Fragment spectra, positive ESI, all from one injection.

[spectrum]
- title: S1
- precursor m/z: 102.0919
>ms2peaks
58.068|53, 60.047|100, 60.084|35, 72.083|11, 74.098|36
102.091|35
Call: Precursor loses CO to 74.098. Best ion formula, uncertain: C5H12NO+. Retention 527 s.

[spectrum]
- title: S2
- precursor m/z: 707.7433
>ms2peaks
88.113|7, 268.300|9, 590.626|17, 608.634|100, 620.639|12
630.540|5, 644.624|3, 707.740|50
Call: Low-mass fragments fit 88.113 C5H14N+. Candidate ion formulas, none certain: C46H95N2O2+, score 0.28. Retention 528 s.

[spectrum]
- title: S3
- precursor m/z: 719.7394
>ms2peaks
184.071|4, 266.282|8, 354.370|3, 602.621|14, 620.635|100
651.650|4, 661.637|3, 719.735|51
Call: Candidate ion formulas, none certain: C47H95N2O2+, score 0.29. Retention 528 s.

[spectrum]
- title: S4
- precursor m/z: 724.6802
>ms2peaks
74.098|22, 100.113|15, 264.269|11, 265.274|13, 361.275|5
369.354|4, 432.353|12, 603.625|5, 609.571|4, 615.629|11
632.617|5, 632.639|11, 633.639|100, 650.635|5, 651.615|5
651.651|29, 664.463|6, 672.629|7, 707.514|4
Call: Low-mass fragments fit 100.113 C6H14N+, 74.098 C4H12N+. Retention 530 s.

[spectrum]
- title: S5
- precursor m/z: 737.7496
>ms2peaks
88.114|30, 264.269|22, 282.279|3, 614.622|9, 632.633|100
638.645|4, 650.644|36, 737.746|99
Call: Low-mass fragments fit 88.114 C5H14N+. Candidate ion formulas, none certain: C47H97N2O3+, score 0.15. Retention 530 s.

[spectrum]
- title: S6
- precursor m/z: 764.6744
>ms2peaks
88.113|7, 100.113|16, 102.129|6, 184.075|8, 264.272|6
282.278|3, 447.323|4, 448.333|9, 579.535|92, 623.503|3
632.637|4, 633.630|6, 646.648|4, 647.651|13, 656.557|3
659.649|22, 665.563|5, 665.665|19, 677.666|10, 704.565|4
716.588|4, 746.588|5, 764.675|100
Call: Low-mass fragments fit 102.129 C6H16N+, 100.113 C6H14N+, 88.113 C5H14N+. Retention 531 s.

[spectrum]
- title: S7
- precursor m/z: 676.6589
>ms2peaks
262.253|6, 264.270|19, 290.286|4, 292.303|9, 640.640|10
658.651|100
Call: Precursor loses H2O to 658.651. A weak lead: Cer 44:2;O2, C44H85NO3, [M+H]+. Retention 533 s.

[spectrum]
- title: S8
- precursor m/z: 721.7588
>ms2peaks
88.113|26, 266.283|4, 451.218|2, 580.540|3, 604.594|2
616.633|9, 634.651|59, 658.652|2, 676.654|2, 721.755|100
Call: Low-mass fragments fit 88.113 C5H14N+. Candidate ion formulas, none certain: C47H97N2O2+, score 0.18. Retention 535 s.

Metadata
Organism or sample type: Homo sapiens
Study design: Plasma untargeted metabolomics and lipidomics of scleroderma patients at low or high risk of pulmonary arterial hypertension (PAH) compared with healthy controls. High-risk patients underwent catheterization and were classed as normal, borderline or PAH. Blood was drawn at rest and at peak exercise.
Clinical group: healthy control
Material: plasma
Treatment: peak exercise
Method: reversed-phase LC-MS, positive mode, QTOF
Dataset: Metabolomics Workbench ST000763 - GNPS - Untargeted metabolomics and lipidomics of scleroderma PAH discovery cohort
